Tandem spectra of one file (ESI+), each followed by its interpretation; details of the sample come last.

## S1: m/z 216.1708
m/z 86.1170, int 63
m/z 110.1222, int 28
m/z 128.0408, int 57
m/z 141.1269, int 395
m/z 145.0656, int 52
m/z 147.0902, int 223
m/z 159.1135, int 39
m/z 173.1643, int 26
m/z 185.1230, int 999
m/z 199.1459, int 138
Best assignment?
Ion formula C10H22N3O2+; adduct and structure open. This scan alone may not settle the call. Much of the strong signal is not assigned to this ion. Retention 3.8 min.

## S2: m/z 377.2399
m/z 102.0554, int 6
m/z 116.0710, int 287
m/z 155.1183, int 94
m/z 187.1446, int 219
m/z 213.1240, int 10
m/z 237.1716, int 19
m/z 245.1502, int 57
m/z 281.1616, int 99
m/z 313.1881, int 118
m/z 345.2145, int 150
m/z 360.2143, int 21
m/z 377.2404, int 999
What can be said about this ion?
[M+H]+ of C16H32N4O6; best candidate, uncertain: COC(=O)NCCCNCCCCN(CCCNC(=O)OC)C(=O)OC. Retention 3.8 min.
Annotated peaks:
  116.0710 C5H10NO2+
  155.1183 C8H15N2O+
  187.1446 C9H19N2O2+
  245.1502 C11H21N2O4+
  281.1616 C13H21N4O3+ (C3H12O3 lost)
  313.1881 C14H25N4O4+ (C2H8O2 lost)
  345.2145 C15H29N4O5+ (CH4O lost)
  360.2143 C16H30N3O6+ (NH3 lost)
  377.2404 precursor
Possible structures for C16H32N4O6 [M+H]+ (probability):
  COC(=O)NCCCNCCCCN(CCCNC(=O)OC)C(=O)OC 70%
  something else 30%

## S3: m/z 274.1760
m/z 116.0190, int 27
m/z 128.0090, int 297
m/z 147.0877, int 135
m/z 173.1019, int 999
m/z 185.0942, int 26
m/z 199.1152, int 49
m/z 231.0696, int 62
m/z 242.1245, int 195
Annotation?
Ion formula probably C12H24N3O4+. This scan alone may not settle the call. Much of the strong signal is not assigned to this ion. Retention 3.9 min.

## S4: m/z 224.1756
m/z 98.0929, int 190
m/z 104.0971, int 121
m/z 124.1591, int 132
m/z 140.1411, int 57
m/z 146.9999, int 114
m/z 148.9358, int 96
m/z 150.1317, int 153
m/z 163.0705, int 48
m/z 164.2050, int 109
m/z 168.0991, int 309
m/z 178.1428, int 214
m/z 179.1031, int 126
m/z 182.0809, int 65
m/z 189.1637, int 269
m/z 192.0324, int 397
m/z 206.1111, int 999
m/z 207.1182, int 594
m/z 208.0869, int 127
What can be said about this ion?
Ion formula probably C12H22N3O+. This scan alone may not settle the call. Much of the strong signal is not assigned to this ion. Retention 4.0 min.

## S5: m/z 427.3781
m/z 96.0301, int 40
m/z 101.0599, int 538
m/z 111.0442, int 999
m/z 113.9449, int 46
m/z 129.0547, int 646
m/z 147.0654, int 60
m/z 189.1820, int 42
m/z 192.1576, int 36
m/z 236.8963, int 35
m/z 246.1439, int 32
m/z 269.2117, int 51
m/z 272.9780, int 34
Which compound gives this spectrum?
Likely formula C26H50O4 ([M+H]+, ion C26H51O4+). Retention 4.2 min.
Annotated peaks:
  101.0599 C5H9O2+
  111.0442 C6H7O2+
  129.0547 C6H9O3+
  147.0654 C6H11O4+
  269.2117 C16H29O3+
Possible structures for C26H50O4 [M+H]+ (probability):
  bis(8-methylnonyl) hexanedioate, CC(C)CCCCCCCOC(=O)CCCCC(=O)OCCCCCCCC(C)C 21%
  didecyl hexanedioate, CCCCCCCCCCOC(=O)CCCCC(=O)OCCCCCCCCCC 8%
  bis(5-methyl-2-propan-2-ylhexyl) hexanedioate, CC(C)CCC(COC(=O)CCCCC(=O)OCC(CCC(C)C)C(C)C)C(C)C 3%
  something else 68%

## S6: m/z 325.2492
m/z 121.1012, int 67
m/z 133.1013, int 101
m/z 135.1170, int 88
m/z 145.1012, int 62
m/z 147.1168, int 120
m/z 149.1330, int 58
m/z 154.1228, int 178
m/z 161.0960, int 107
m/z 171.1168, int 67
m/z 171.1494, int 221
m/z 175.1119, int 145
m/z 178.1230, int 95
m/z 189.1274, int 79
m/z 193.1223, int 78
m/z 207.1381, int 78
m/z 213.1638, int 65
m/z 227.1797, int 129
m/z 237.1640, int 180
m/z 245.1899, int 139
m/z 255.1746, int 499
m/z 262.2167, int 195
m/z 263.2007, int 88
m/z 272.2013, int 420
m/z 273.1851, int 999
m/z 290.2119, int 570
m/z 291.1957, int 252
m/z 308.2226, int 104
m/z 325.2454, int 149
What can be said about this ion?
Ranked ion formulas (unconfirmed): C18H33N2O3+, score 0.41. Neutral losses: NH3 to 308.2226, H2O + NH3 to 290.2119. Low-mass fragments fit 154.1228 C9H16NO+, 149.1330 C11H17+, 147.1168 C11H15+, 145.1012 C11H13+, 135.1170 C10H15+, 133.1013 C10H13+, 121.1012 C9H13+. Retention 4.4 min.

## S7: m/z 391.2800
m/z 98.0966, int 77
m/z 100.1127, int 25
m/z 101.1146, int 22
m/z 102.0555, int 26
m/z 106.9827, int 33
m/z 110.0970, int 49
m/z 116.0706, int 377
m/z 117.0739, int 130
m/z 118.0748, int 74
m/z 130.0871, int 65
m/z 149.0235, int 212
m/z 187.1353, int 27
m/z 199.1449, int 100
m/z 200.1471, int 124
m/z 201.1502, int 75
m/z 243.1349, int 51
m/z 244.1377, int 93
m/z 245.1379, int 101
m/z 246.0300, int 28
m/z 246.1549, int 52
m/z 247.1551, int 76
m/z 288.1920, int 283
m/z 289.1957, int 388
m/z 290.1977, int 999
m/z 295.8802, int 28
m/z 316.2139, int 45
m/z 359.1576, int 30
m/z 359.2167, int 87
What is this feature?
Low-mass fragments fit 130.0871 C6H12NO2+, 116.0706 C5H10NO2+, 98.0966 C6H12N+. Retention 4.6 min.

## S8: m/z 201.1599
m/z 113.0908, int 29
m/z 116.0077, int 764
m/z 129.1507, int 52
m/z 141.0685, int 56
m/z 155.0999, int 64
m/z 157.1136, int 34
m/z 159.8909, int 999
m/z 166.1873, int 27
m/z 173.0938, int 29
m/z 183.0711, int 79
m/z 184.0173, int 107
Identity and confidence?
Ion formula probably C10H21N2O2+. This scan alone may not settle the call. Much of the strong signal is not assigned to this ion. Retention 4.6 min.

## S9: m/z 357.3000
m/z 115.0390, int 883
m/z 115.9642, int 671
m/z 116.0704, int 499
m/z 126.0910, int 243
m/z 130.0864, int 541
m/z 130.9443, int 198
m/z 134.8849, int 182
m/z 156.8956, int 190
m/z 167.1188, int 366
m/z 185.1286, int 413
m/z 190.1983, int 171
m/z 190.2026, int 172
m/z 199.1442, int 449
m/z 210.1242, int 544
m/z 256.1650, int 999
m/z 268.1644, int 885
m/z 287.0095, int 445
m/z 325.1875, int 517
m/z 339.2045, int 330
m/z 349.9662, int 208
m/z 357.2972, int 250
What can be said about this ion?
Ion formula probably C21H41O4+. This scan alone may not settle the call. Retention 4.7 min.

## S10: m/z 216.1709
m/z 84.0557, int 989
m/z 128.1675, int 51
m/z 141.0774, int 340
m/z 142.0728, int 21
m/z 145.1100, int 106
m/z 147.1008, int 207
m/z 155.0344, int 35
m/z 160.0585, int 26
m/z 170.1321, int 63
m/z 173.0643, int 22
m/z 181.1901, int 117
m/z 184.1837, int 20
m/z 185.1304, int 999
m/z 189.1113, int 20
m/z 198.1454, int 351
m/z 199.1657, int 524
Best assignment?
Ion formula C10H22N3O2+; adduct and structure open. This scan alone may not settle the call. Much of the strong signal is not assigned to this ion. Retention 5.0 min.

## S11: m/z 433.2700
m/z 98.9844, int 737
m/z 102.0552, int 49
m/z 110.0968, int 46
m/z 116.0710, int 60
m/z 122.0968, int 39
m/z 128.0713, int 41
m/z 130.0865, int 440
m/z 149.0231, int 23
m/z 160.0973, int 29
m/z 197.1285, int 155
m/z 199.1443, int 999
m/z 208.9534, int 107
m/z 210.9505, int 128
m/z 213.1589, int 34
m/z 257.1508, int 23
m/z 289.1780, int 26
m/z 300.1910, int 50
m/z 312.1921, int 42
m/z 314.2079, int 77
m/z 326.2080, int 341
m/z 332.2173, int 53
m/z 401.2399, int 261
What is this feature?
Low-mass fragments fit 130.0865 C6H12NO2+, 116.0710 C5H10NO2+. Retention 5.0 min.

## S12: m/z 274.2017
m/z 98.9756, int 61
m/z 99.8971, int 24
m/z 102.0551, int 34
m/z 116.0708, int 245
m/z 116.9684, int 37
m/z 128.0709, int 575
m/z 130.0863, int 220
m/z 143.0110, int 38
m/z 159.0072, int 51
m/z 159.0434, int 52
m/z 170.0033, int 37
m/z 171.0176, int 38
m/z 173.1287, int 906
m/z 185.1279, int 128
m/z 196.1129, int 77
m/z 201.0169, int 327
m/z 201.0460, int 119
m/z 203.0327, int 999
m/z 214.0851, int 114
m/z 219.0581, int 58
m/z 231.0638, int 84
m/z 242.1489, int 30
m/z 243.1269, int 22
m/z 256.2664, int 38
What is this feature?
Ion formula probably C14H28NO4+. This scan alone may not settle the call. Retention 5.1 min.

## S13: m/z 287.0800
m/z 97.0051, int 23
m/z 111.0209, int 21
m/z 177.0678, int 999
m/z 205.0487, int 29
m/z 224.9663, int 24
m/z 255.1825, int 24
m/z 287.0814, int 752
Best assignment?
Ion formula probably C9H21O6P2+. Retention 5.1 min.
Annotated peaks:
  177.0678 C7H14O3P+
  287.0814 precursor
Possible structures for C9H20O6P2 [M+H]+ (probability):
  CCC1(COP(C)(=O)OC)COP(C)(=O)OC1 47%
  something else 53%

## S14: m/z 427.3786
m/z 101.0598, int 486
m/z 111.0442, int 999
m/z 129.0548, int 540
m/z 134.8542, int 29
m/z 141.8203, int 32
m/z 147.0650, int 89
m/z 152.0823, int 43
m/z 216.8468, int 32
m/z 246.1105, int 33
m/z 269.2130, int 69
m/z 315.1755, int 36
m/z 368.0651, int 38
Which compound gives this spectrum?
Likely formula C26H50O4 ([M+H]+, ion C26H51O4+). Retention 5.3 min.
Annotated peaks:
  101.0598 C5H9O2+
  111.0442 C6H7O2+
  129.0548 C6H9O3+
  147.0650 C6H11O4+
Possible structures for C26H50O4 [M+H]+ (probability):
  bis(8-methylnonyl) hexanedioate, CC(C)CCCCCCCOC(=O)CCCCC(=O)OCCCCCCCC(C)C 21%
  didecyl hexanedioate, CCCCCCCCCCOC(=O)CCCCC(=O)OCCCCCCCCCC 8%
  bis(5-methyl-2-propan-2-ylhexyl) hexanedioate, CC(C)CCC(COC(=O)CCCCC(=O)OCC(CCC(C)C)C(C)C)C(C)C 3%
  something else 68%

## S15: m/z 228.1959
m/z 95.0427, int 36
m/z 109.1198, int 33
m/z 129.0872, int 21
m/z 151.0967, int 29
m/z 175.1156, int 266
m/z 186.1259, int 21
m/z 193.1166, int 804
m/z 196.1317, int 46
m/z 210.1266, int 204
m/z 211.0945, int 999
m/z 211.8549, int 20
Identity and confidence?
Ion formula probably C13H26NO2+. This scan alone may not settle the call. Much of the strong signal is not assigned to this ion. Retention 5.5 min.

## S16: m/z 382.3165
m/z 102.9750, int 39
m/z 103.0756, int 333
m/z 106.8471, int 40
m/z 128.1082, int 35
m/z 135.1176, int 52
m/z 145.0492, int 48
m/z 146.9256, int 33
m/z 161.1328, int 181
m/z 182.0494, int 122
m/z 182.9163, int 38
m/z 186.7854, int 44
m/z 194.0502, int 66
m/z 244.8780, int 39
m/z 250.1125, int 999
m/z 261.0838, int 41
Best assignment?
Low-mass fragments fit 161.1328 C12H17+, 135.1176 C10H15+, 103.0756 C5H11O2+. Retention 5.6 min.

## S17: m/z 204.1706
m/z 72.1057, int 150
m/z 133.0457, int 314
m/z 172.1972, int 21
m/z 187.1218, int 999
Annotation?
Ion formula C9H22N3O2+; adduct and structure open. This scan alone may not settle the call. Much of the strong signal is not assigned to this ion. Retention 5.7 min.

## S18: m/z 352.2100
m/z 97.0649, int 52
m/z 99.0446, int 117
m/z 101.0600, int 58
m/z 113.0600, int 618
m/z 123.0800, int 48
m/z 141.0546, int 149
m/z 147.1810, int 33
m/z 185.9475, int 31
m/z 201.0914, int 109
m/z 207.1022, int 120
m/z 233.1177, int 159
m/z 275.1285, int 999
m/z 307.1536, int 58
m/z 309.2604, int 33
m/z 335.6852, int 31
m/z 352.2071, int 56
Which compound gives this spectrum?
Ion formula probably C19H30NO5+. Retention 5.7 min.
Annotated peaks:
  97.0649 C6H9O+
  99.0446 C5H7O2+
  101.0600 C5H9O2+
  113.0600 C6H9O2+
  123.0800 C8H11O+
  141.0546 C7H9O3+
  207.1022 C12H15O3+
  233.1177 C14H17O3+
  275.1285 C16H19O4+ (C3H11NO lost)
  307.1536 C17H23O5+ (C2H7N lost)

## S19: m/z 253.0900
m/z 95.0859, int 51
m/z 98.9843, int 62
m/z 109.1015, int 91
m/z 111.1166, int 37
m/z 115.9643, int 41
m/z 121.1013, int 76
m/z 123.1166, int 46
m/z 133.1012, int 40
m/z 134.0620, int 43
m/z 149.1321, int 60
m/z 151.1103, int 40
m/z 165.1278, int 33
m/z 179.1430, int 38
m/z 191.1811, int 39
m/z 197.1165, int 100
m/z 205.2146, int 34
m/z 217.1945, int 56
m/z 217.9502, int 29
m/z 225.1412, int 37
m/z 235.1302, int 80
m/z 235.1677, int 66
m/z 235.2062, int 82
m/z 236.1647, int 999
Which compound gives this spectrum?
Low-mass fragments fit 149.1321 C11H17+, 121.1013 C9H13+, 109.1015 C8H13+, 95.0859 C7H11+. Retention 5.7 min.

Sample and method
Organism or sample type: Mus musculus
Mass spectrometer: LTQ Orbitrap Velos
Sample: time: 4 days; material: lung; method: lipidomics LC-MS/MS positive mode, LTQ Orbitrap Velos
Study: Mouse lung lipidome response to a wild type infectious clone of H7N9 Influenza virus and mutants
